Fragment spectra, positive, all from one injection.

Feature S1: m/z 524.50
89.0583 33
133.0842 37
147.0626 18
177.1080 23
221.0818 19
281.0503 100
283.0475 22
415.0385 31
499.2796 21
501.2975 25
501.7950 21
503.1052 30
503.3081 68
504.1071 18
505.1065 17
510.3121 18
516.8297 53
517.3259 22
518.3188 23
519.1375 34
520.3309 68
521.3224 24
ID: Reads as siloxane background ion. This scan alone may not settle the call. Confidence 0.93. Retention time: 8.7 min.

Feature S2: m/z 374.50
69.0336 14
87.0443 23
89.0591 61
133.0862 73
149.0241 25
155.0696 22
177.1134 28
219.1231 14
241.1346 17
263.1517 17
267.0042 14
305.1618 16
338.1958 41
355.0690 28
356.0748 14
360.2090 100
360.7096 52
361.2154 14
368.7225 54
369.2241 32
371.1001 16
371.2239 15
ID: Reads as siloxane background ion. This scan alone may not settle the call. Confidence 0.93. Retention time: 8.7 min.

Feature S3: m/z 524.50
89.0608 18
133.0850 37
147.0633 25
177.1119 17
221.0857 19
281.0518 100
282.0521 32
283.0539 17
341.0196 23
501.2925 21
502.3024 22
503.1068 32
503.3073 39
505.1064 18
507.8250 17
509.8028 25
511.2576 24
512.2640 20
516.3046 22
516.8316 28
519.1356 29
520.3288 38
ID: Reads as siloxane background ion. This scan alone may not settle the call. Confidence 0.93. Retention time: 8.7 min.

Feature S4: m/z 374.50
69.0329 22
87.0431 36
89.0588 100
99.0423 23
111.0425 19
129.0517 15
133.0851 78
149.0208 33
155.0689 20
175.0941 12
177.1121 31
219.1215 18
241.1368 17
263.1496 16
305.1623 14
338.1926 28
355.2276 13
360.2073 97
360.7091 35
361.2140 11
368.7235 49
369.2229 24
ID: Reads as siloxane background ion. This scan alone may not settle the call. Confidence 0.93. Retention time: 8.7 min.

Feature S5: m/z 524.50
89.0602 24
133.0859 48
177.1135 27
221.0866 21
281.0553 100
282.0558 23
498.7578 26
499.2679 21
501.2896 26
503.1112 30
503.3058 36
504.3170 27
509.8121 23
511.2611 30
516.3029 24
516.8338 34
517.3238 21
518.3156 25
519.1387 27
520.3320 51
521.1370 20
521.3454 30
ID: Reads as siloxane background ion. This scan alone may not settle the call. Confidence 0.93. Retention time: 8.7 min.

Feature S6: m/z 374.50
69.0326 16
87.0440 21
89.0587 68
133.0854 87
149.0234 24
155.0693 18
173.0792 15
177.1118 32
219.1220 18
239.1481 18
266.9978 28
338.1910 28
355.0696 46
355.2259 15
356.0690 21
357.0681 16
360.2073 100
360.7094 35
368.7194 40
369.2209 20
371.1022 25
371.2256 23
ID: Reads as siloxane background ion. This scan alone may not settle the call. Confidence 0.93. Retention time: 8.7 min.

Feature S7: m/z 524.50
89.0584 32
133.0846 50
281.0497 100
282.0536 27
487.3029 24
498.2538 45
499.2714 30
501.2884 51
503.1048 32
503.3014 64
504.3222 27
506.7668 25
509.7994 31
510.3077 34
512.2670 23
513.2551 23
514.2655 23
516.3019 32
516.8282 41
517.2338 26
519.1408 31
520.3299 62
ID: Reads as siloxane background ion. This scan alone may not settle the call. Confidence 0.93. Retention time: 8.7 min.

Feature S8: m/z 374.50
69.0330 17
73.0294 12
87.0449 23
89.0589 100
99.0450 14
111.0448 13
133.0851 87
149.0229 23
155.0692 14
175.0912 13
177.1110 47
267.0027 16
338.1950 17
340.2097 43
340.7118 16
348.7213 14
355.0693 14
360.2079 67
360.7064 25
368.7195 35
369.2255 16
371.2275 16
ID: Reads as siloxane background ion. This scan alone may not settle the call. Confidence 0.93. Retention time: 8.7 min.

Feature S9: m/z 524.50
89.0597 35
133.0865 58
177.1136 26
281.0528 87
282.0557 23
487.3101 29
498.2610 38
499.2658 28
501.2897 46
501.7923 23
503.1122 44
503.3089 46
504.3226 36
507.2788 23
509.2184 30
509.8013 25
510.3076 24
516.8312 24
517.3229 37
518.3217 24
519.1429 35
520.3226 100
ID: Reads as siloxane background ion. This scan alone may not settle the call. Confidence 0.93. Retention time: 8.7 min.

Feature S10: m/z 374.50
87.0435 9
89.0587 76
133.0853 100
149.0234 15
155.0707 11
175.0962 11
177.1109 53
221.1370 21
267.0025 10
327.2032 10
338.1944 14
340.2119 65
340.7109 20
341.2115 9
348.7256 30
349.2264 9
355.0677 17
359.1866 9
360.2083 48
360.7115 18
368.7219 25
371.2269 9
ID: Reads as siloxane background ion. This scan alone may not settle the call. Confidence 0.93. Retention time: 8.7 min.

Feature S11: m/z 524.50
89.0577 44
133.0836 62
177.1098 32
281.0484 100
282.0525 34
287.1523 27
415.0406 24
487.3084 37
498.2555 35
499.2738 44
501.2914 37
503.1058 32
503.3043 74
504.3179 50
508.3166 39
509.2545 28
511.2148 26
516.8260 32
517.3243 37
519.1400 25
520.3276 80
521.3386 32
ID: Reads as siloxane background ion. This scan alone may not settle the call. Confidence 0.93. Retention time: 8.7 min.

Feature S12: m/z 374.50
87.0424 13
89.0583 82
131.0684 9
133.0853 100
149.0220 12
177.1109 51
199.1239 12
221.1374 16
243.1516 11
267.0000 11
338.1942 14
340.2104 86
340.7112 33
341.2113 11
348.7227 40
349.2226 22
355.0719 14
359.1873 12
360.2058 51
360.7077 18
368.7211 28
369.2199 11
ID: Reads as siloxane background ion. This scan alone may not settle the call. Confidence 0.93. Retention time: 8.7 min.

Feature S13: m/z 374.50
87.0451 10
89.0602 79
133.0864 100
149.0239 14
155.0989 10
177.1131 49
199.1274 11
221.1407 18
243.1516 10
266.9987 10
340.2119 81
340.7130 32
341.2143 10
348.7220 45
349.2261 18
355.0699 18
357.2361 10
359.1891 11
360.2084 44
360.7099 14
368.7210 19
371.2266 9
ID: Reads as siloxane background ion. This scan alone may not settle the call. Confidence 0.93. Retention time: 8.8 min.

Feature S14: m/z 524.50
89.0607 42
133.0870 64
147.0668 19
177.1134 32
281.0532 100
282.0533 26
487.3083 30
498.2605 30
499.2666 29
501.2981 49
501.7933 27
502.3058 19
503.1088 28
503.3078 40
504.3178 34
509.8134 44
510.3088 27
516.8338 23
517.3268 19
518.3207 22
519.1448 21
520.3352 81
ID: Reads as siloxane background ion. This scan alone may not settle the call. Confidence 0.93. Retention time: 8.8 min.

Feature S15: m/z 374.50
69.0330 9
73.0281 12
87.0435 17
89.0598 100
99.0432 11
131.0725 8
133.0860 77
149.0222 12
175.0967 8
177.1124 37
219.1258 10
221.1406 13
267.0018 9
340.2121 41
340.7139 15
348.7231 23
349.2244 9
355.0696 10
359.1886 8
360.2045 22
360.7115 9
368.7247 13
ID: Reads as siloxane background ion. This scan alone may not settle the call. Confidence 0.93. Retention time: 8.8 min.

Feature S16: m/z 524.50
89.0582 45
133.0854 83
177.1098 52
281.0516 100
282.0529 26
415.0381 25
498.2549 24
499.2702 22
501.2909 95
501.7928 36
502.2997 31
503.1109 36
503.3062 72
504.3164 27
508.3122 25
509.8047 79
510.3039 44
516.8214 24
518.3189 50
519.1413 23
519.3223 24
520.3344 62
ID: Reads as siloxane background ion. This scan alone may not settle the call. Confidence 0.93. Retention time: 8.8 min.

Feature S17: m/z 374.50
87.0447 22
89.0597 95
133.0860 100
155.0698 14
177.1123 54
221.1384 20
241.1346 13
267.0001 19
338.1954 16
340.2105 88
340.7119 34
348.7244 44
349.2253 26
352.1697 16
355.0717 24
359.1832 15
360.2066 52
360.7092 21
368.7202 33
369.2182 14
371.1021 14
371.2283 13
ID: Reads as siloxane background ion. This scan alone may not settle the call. Confidence 0.93. Retention time: 8.8 min.

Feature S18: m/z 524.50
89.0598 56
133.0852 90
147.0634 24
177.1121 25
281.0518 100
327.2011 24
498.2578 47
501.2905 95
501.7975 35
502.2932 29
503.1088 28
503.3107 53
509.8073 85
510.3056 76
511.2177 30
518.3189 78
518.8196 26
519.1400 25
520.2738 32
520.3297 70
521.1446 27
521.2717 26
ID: Reads as siloxane background ion. This scan alone may not settle the call. Confidence 0.93. Retention time: 8.8 min.

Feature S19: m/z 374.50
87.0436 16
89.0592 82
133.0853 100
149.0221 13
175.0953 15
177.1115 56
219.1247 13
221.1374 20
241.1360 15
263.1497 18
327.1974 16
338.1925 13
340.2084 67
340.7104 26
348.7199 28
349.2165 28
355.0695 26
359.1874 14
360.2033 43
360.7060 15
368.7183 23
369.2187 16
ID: Reads as siloxane background ion. This scan alone may not settle the call. Confidence 0.93. Retention time: 8.8 min.

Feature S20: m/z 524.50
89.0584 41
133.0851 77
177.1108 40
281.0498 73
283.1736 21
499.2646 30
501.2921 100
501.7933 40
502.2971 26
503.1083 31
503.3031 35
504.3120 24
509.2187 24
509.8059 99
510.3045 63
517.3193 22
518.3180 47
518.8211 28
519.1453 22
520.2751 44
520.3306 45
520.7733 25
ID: Reads as siloxane background ion. This scan alone may not settle the call. Confidence 0.93. Retention time: 8.8 min.

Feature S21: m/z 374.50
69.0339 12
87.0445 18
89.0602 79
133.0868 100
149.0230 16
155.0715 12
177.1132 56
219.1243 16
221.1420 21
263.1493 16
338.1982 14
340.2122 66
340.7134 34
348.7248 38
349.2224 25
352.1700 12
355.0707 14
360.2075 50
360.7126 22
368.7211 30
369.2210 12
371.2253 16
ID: Reads as siloxane background ion. This scan alone may not settle the call. Confidence 0.93. Retention time: 8.8 min.

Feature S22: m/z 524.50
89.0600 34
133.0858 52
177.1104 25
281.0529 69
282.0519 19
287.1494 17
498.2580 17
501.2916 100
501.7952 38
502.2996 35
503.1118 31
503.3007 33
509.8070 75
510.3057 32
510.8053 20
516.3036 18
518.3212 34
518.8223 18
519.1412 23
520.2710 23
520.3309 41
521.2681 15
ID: Reads as siloxane background ion. This scan alone may not settle the call. Confidence 0.93. Retention time: 8.8 min.

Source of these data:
Sample origin: Homo sapiens
Instrument: TripleTOF 5600+
Material: serum
Method: SWATH positive mode
Clinical group: NASH with hepatocellular carcinoma
Title: Metabolomics and Lipidomics Screening Reveal Reprogrammed Signaling Pathways toward Cancer Development in Non-Alcoholic Steatohepatitis
Repository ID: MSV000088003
